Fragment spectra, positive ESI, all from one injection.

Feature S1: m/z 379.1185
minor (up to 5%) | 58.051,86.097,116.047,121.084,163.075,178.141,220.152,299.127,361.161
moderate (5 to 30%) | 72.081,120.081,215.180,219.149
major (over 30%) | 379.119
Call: Fragments with one fitting formula: 120.081 C8H10N+, 86.097 C5H12N+, 72.081 C4H10N+. Often a marker: 120.081 (phenylalanine immonium), 86.097 (leucine or isoleucine immonium); isomers are possible. Observed at 195 s.

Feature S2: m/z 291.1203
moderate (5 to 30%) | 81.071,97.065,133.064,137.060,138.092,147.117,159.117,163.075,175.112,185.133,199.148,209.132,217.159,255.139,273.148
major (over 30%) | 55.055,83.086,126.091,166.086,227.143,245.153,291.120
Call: Ion formula probably C14H20NaO5+. A better scan would help confirm this. Observed at 195 s.

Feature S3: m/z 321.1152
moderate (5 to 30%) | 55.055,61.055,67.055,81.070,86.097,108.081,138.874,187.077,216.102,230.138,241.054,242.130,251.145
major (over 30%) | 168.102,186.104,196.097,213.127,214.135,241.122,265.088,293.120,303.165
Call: Mass differences fit CO to 293.120. Fragments with one fitting formula: 108.081 C7H10N+, 86.097 C5H12N+, 81.070 C6H9+. Often a marker: 86.097 (leucine or isoleucine immonium); isomers are possible. Observed at 195 s.

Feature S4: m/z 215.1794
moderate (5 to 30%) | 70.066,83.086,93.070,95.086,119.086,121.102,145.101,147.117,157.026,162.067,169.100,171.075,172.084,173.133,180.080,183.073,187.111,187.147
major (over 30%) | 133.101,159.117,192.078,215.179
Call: Mass differences fit C3H6 to 173.133, C4H8 to 159.117, C5H8 to 147.117. Fragments with one fitting formula: 173.133 C13H17+, 159.117 C12H15+, 147.117 C11H15+, 145.101 C11H13+, 133.101 C10H13+, 121.102 C9H13+, 119.086 C9H11+, 95.086 C7H11+, 93.070 C7H9+, 83.086 C6H11+. Observed at 196 s.

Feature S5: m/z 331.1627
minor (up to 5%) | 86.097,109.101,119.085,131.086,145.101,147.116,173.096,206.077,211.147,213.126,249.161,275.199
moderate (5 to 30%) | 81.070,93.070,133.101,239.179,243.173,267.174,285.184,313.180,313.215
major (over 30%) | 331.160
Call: Fragments with one fitting formula: 131.086 C10H11+, 119.085 C9H11+, 109.101 C8H13+, 93.070 C7H9+, 86.097 C5H12N+, 81.070 C6H9+. Often a marker: 86.097 (leucine or isoleucine immonium); isomers are possible. Observed at 197 s.

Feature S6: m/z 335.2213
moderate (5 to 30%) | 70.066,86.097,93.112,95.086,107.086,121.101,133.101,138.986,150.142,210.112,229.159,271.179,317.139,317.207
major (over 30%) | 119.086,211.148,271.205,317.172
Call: Mass differences fit CH2O2 + H2O to 271.205. Fragments with one fitting formula: 133.101 C10H13+, 121.101 C9H13+, 119.086 C9H11+, 107.086 C8H11+, 95.086 C7H11+, 86.097 C5H12N+, 70.066 C4H8N+. Often a marker: 86.097 (leucine or isoleucine immonium), 70.066 (proline immonium); isomers are possible. Observed at 197 s.

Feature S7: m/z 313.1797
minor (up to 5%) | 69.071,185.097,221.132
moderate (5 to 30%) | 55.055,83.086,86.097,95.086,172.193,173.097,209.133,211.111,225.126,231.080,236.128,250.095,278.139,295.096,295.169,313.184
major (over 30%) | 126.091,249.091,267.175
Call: Ion formula probably C20H25O3+. Much of the strong signal is not assigned to this ion. Observed at 198 s.

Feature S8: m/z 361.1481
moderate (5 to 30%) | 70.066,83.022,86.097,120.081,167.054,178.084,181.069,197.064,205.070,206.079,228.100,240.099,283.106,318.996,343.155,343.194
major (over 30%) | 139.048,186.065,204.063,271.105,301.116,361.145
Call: Fragments with one fitting formula: 120.081 C8H10N+, 86.097 C5H12N+, 70.066 C4H8N+. Observed at 198 s.

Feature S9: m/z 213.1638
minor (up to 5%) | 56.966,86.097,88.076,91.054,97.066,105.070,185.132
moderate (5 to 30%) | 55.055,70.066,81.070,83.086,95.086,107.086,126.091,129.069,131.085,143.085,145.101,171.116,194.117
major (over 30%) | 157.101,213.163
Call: Mass differences fit C2H4 to 185.132, C3H6 to 171.116, C4H8 to 157.101, C5H8 to 145.101. Fragments with one fitting formula: 157.101 C12H13+, 145.101 C11H13+, 143.085 C11H11+, 107.086 C8H11+, 105.070 C8H9+, 95.086 C7H11+, 91.054 C7H7+, 81.070 C6H9+. Observed at 199 s.

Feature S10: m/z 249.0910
minor (up to 5%) | 55.915,81.070,87.972,95.086,119.086,159.117,163.851,209.818,221.116,232.084
moderate (5 to 30%) | 189.054,203.088,219.080 [C16H11O+],221.096 [C16H13O+],235.076 [C16H11O2+]
major (over 30%) | 231.081 [C17H11O+],249.091 [C17H13O2+ precursor]
Call: Likely formula C17H12O2 ([M+H]+, ion C17H13O2+). (p = 0.83). Observed at 199 s.
Structure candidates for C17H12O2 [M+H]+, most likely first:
0.20 16,17-dihydro-15H-cyclopenta[a]phenanthrene-3,4-dione, O=C1C=Cc2c(ccc3c4c(ccc23)CCC4)C1=O
0.04 2,6-dihydro-1H-cyclopenta[a]phenanthrene-3,17-dione, O=C1C=C2CC=c3c4c(ccc3=C2CC1)C(=O)C=C4
0.76 none of these

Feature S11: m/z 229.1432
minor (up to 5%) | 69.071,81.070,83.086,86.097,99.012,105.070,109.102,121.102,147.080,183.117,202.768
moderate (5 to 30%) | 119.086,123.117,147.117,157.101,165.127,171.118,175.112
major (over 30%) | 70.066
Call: Fragments with one fitting formula: 165.127 C11H17O+, 123.117 C9H15+, 70.066 C4H8N+. Often a marker: 70.066 (proline immonium); isomers are possible. Observed at 200 s.

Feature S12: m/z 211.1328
moderate (5 to 30%) | 55.055 [C4H7+],67.055 [C5H7+],69.070 [C5H9+],79.055 [C6H7+],83.086 [C6H11+],93.070 [C7H9+],97.065 [C6H9O+],107.086 [C8H11+],109.065 [C7H9O+],121.101 [C9H13+],126.091,129.070 [C10H9+],133.101 [C10H13+],165.127 [C11H17O+]
major (over 30%) | 81.070 [C6H9+],91.055 [C7H7+],105.070 [C8H9+],119.086 [C9H11+],123.117 [C9H15+],147.117 [C11H15+],157.101 [C12H13+],175.111 [C12H15O+]
Call: A weak lead: FA 12:2;O2, C12H20O4, [M+H-H2O]+. (p = 0.50). Observed at 200 s.

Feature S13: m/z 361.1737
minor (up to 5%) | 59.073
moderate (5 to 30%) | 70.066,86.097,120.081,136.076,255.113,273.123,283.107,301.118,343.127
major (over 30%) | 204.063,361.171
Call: Fragments with one fitting formula: 136.076 C8H10NO+, 120.081 C8H10N+, 86.097 C5H12N+, 70.066 C4H8N+. Often a marker: 120.081 (phenylalanine immonium), 86.097 (leucine or isoleucine immonium), 70.066 (proline immonium); isomers are possible. Observed at 201 s.

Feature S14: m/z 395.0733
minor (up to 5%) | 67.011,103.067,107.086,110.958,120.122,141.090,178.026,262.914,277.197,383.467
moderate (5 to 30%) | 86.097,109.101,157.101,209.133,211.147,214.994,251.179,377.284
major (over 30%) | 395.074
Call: Fragments with one fitting formula: 157.101 C12H13+, 109.101 C8H13+, 107.086 C8H11+, 86.097 C5H12N+. Often a marker: 86.097 (leucine or isoleucine immonium); isomers are possible. Observed at 202 s.

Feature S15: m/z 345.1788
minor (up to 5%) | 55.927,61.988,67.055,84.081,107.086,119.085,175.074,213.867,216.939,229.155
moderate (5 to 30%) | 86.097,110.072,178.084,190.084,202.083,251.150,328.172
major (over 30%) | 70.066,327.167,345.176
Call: Fragments with one fitting formula: 110.072 C5H8N3+, 86.097 C5H12N+, 70.066 C4H8N+. Often a marker: 70.066 (proline immonium); isomers are possible. Observed at 202 s.

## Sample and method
Organism or sample type: Rattus norvegicus
Instrument: Q Exactive
Run details: method: C18 reverse phase, positive mode, Q Exactive; time: time point 2; treatment: control diet; latitude and longitude as deposited: 42.06 N, 87.67 W; strain: Sprague Dawley; material: feces; extract: methanol-water methanol-water (1:1)
Data set: ONR Primary - Stool and Plasma
Keywords: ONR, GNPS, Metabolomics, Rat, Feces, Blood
